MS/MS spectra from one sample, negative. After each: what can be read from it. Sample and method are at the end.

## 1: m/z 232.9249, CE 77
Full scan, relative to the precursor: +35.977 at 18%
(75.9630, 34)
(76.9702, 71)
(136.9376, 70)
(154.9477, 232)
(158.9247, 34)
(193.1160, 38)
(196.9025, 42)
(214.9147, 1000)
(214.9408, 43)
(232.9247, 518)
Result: Likely inorganic or metal-containing ion. It comes off at 1043 s.

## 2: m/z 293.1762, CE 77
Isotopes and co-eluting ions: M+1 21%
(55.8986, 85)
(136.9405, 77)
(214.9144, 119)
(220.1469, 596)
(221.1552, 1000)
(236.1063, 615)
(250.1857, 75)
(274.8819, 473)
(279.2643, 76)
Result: Candidate ion formulas, none certain: C17H25O4- (54% of fragment height). It comes off at 1043 s.

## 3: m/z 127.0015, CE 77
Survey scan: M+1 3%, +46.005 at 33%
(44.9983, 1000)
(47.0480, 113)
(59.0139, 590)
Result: Reads as salt cluster ion (C3H4O4Na-). It comes off at 1043 s.

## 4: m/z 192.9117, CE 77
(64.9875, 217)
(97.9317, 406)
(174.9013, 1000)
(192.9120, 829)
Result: Likely inorganic or metal-containing ion. A better scan would help confirm this. It comes off at 1044 s.

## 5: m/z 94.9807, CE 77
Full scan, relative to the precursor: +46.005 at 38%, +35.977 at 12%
(75.0639, 65)
(76.9702, 1000) (CHO2S- (H2O lost))
(94.9808, 404) (CH3O3S- precursor)
Result: Ion CH3O3S-, likely [M-H]- of CH4O3S; structure open. A better scan would help confirm this. It comes off at 1044 s.
Chance of each structure for CH4O3S [M-H]-: Methanesulfonic acid, CS(=O)(=O)O 0.29 | C=S(=O)(O)O 0.05 | hydroxymethanesulfinic acid, O=S(O)CO 0.03 | none of these 0.63

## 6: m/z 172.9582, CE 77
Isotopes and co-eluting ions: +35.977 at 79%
(76.9702, 278) (CHO2S- (CH4O3S lost))
(136.9372, 38)
(154.9478, 1000) (C2H3O4S2- (H2O lost))
(172.9586, 54) (C2H5O5S2- precursor)
Result: Ion formula probably C2H5O5S2-. This ion alone may not settle the call. It comes off at 1044 s.

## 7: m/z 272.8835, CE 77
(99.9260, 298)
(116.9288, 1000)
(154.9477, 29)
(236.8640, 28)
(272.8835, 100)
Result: Likely inorganic or metal-containing ion. A better scan would help confirm this. It comes off at 1045 s.

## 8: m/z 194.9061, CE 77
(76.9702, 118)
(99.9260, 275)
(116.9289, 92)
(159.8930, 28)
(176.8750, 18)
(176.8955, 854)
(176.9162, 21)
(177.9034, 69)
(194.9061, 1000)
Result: Likely inorganic or metal-containing ion. It comes off at 1045 s.

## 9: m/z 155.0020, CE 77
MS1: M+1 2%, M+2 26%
(47.9528, 275)
(59.0140, 403) (C2H3O2- (CH4O3S lost))
(76.9704, 1000) (CHO2S- (C2H6O3 lost))
Result: Ion formula probably C3H7O5S-. It comes off at 1045 s.
Chance of each structure for C3H8O5S [M-H]-: methyl 2,2-dihydroxyethanesulfonate, COS(=O)(=O)CC(O)O 0.14 | none of these 0.86

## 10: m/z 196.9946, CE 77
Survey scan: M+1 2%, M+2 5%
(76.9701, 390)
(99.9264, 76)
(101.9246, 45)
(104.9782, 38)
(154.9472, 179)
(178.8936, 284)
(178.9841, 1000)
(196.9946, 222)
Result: Likely inorganic or metal-containing ion. It comes off at 1046 s.

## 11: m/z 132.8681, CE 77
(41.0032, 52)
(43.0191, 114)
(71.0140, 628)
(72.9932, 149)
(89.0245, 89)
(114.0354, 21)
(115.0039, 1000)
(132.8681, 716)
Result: No confident match or formula. The spectrum may be mixed. It comes off at 1046 s.

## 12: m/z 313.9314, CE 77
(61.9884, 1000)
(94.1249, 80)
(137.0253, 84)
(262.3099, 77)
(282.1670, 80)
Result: Likely inorganic or metal-containing ion. A better scan would help confirm this. It comes off at 1046 s.

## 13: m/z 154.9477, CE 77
(76.9705, 234) (CHO2S- (CH2O2S lost))
(121.9869, 52)
(142.1469, 57)
(154.9475, 1000) (C2H3O4S2- precursor)
Result: Ion formula probably C2H3O4S2-. The spectrum may be mixed. It comes off at 1046 s.

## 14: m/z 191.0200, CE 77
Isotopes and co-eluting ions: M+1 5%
(54.9951, 317)
(85.0297, 589) (C4H5O2-)
(87.0092, 742) (C3H3O3-)
(111.0092, 1000) (C5H3O3- (CH4O4 lost))
(157.9267, 295)
Result: [M-H]- of C6H8O7; a weak lead is Citric acid, O=C(O)CC(O)(CC(=O)O)C(=O)O or something close to it. It comes off at 1046 s.
Chance of each structure for C6H8O7 [M-H]-: Citric acid, O=C(O)CC(O)(CC(=O)O)C(=O)O 0.48 | 2-(dioxiran-3-ylmethyl)-2-hydroxybutanedioic acid, O=C(O)CC(O)(CC1OO1)C(=O)O 0.09 | Glucaro-1,4-lactone, O=C1OC(C(O)C(=O)O)C(O)C1O 0.03 | none of these 0.40

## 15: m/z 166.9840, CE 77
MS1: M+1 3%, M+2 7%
(76.9704, 557) (CHO2S- (C3H6OS lost))
(101.0097, 157)
(102.9989, 160)
(148.9734, 951) (C4H5O2S2- (H2O lost))
(166.9840, 1000) (C4H7O3S2- precursor)
Result: Composition C4H7O3S2-; not identified further. A better scan would help confirm this. It comes off at 1046 s.

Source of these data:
MS platform: Thermo Orbitrap Exploris 240
Run type: pooled QC
Run details: material: Bacterial cells
Project: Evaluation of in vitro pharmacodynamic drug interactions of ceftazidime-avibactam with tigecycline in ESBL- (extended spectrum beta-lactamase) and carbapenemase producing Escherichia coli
